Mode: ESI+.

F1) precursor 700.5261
311.2987 18
362.3077 10 C23H40NO2+
364.3264 14
390.3241 100
390.9799 5
682.6237 14
Which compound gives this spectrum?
Likely formula C39H74NO7P ([M+H]+, ion C39H75NO7P+). Likely class: Glycerophospholipids. A better scan would help confirm this. RT = 56.3 min

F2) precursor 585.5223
91.0542 15 C7H7+
93.0698 36 C7H9+
95.0490 7 C6H7O+
95.0855 100 C7H11+
97.0645 21 C6H9O+
97.1011 23 C7H13+
105.0699 15 C8H9+
107.0853 32 C8H11+
109.1011 63 C8H13+
111.1172 8 C8H15+
119.0854 23 C9H11+
121.1009 45 C9H13+
123.0804 8 C8H11O+
123.1168 27 C9H15+
133.1013 23 C10H13+
135.1166 28 C10H15+
137.0955 13 C9H13O+
137.1322 10 C10H17+
147.1166 15 C11H15+
149.1320 12 C11H17+
161.1317 13 C12H17+
163.1483 9 C12H19+
175.1480 10 C13H19+
287.2715 6 C21H35+
305.2845 21 C21H37O+
567.5112 10 C39H67O2+
578.4976 6
585.5214 28 C39H69O3+ (precursor)
Annotation?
Ion formula probably C39H69O3+. This ion alone may not settle the call. RT = 56.9 min

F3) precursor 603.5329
93.0698 17 C7H9+
95.0855 100 C7H11+
97.1012 51 C7H13+
99.0803 4 C6H11O+
107.0855 18 C8H11+
109.1011 65 C8H13+
111.0804 6 C7H11O+
111.1168 23 C8H15+
113.0960 7 C7H13O+
121.1011 51 C9H13+
123.1167 24 C9H15+
125.1324 4 C9H17+
135.1167 48 C10H15+
137.1323 11 C10H17+
149.1324 27 C11H17+
151.1479 9 C11H19+
163.1480 12 C12H19+
165.1637 9 C12H21+
177.1638 6 C13H21+
247.2418 21 C18H31+
265.2523 47 C18H33O+
603.5342 76 C39H71O4+ (precursor)
What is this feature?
Likely formula C39H72O5 ([M+H-H2O]+, ion C39H71O4+). RT = 57.0 min

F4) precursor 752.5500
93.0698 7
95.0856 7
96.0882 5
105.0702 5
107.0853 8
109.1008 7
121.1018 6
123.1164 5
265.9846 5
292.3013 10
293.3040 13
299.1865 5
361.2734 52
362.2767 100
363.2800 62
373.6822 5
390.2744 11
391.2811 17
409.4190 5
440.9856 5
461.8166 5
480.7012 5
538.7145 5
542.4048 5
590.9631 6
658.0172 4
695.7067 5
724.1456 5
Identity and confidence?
Low-mass fragments fit 121.1018 C9H13+, 109.1008 C8H13+, 107.0853 C8H11+, 95.0856 C7H11+, 93.0698 C7H9+. RT = 57.0 min

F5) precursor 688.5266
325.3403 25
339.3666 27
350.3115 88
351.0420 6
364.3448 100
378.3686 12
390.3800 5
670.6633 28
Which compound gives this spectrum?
The ion is C38H75NO7P+. A better scan would help confirm this. Much of the strong signal is not assigned to this ion. RT = 57.1 min

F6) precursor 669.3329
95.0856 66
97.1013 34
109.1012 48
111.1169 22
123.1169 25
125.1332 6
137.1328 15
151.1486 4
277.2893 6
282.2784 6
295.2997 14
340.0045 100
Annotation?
Low-mass fragments fit 137.1328 C10H17+, 125.1332 C9H17+, 123.1169 C9H15+, 111.1169 C8H15+, 109.1012 C8H13+, 97.1013 C7H13+, 95.0856 C7H11+. RT = 57.1 min

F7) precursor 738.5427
349.3110 21 C23H41O2+
376.3165 6
390.3283 100
720.6703 18
What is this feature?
Ion formula probably C42H77NO7P+. RT = 57.2 min

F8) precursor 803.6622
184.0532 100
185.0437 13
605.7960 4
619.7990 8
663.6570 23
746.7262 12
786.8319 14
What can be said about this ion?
Likely the lipid SM 40:1;O3 (C45H91N2O7P, [M+H]+). A better scan would help confirm this. RT = 57.3 min

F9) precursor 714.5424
93.0699 6 C7H9+
95.0855 22 C7H11+
97.1012 15 C7H13+
107.0855 7 C8H11+
109.1011 12 C8H13+
111.1168 6 C8H15+
121.1011 19 C9H13+
123.1169 5 C9H15+
135.1167 15 C10H15+
139.1115 4 C9H15O+
149.1324 9 C11H17+
163.1480 4 C12H19+
233.2259 4 C17H29+
251.2365 5 C17H31O+
278.2839 9 C19H36N+
292.2998 24 C20H38N+
325.2733 100 C20H37O3+
337.2733 10 C21H37O3+
339.2891 38 C21H39O3+
376.2608 5
390.2762 14 C20H41NO4P+
Which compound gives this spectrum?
Likely formula C40H76NO7P ([M+H]+, ion C40H77NO7P+). Likely class: Glycerophospholipids. RT = 57.4 min

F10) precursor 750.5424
93.0697 4 C7H9+
95.0855 5 C7H11+
119.0855 4 C9H11+
184.0731 100 C5H15NO4P+
185.0767 24
186.0775 10
359.2586 7 C23H35O3+
361.2731 24 C23H37O3+
390.2759 5 C20H41NO4P+
What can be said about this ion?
Ion formula probably C43H77NO7P+. Likely class: Glycerophospholipids. RT = 57.5 min

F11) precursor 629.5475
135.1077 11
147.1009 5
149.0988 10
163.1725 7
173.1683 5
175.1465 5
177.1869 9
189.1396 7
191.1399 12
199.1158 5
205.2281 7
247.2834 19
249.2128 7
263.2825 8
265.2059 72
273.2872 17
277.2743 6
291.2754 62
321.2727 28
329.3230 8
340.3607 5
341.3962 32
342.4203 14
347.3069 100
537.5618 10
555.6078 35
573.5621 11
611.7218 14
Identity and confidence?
The ion is C41H73O4+. A better scan would help confirm this. Much of the strong signal is not assigned to this ion. RT = 57.7 min

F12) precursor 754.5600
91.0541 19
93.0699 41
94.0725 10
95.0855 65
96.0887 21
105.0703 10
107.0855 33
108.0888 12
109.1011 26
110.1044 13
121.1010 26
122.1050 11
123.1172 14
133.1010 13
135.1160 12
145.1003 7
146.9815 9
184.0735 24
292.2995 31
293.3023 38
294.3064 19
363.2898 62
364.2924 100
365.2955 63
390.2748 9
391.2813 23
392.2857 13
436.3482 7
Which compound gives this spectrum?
Low-mass fragments fit 135.1160 C10H15+, 133.1010 C10H13+, 123.1172 C9H15+, 121.1010 C9H13+, 109.1011 C8H13+, 107.0855 C8H11+, 105.0703 C8H9+, 95.0855 C7H11+, 93.0699 C7H9+, 91.0541 C7H7+. Often a marker: 91.0541 (benzyl or tropylium); isomers are possible. RT = 57.7 min

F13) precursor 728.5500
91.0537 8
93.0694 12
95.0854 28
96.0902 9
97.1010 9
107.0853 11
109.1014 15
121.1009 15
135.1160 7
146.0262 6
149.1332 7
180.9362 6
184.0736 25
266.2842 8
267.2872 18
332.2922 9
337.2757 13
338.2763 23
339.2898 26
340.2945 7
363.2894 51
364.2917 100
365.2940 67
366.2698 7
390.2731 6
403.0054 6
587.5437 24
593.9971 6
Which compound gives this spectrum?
Low-mass fragments fit 149.1332 C11H17+, 121.1009 C9H13+, 109.1014 C8H13+, 107.0853 C8H11+, 97.1010 C7H13+, 95.0854 C7H11+, 93.0694 C7H9+, 91.0537 C7H7+. RT = 57.9 min

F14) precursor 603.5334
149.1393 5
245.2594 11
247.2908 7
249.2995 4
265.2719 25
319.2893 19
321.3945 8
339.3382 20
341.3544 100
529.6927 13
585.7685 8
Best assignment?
The ion is C39H71O4+. A better scan would help confirm this. Much of the strong signal is not assigned to this ion. RT = 58.0 min

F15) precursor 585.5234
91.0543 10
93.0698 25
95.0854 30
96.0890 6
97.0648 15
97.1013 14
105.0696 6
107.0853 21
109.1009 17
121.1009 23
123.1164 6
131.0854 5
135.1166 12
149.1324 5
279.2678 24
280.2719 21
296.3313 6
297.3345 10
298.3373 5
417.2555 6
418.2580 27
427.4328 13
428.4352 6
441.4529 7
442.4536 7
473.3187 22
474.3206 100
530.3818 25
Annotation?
Ion formula probably C39H69O3+. This ion alone may not settle the call. RT = 58.2 min

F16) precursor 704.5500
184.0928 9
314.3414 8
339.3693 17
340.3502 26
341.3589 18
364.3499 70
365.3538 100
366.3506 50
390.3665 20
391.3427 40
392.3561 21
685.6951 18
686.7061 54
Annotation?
Ion formula probably C39H77NO7P+. What was isolated is the M+2 isotope of that ion. RT = 58.2 min

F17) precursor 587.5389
91.0543 20 C7H7+
93.0699 35 C7H9+
95.0856 100 C7H11+
96.0889 21
97.0648 26 C6H9O+
97.1013 35 C7H13+
105.0697 11 C8H9+
107.0855 30 C8H11+
108.0883 7
109.1013 51 C8H13+
110.1049 12
111.1169 9 C8H15+
119.0856 22 C9H11+
120.0887 11
121.1012 51 C9H13+
123.1167 22 C9H15+
133.1012 26 C10H13+
134.1045 7
135.1168 40 C10H15+
136.1202 13
137.0957 8 C9H13O+
149.1328 12 C11H17+
161.1323 10 C12H17+
247.2444 9
266.2563 8
305.2841 14 C21H37O+
306.2882 13
570.5345 19 C39H70O2+•
What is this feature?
Ion formula probably C39H71O3+. RT = 58.6 min

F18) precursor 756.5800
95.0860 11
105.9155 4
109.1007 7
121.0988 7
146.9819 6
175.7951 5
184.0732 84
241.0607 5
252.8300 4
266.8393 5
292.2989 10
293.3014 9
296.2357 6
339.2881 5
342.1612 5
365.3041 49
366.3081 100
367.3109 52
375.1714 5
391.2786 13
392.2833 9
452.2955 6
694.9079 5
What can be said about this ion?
Low-mass fragments fit 109.1007 C8H13+, 95.0860 C7H11+. RT = 59.2 min

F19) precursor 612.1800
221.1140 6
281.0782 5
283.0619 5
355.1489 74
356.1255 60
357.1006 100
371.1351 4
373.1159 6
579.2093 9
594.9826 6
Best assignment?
Reads as siloxane background ion. A better scan would help confirm this. RT = 59.2 min

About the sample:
Sample origin: Homo sapiens
Acquired on: LTQ Orbitrap Velos
Method: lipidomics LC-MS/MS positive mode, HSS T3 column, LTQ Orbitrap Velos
Time: 0 h
Material: primary human airway epithelial cells
Treatment: icMERS-CoV infection
Study: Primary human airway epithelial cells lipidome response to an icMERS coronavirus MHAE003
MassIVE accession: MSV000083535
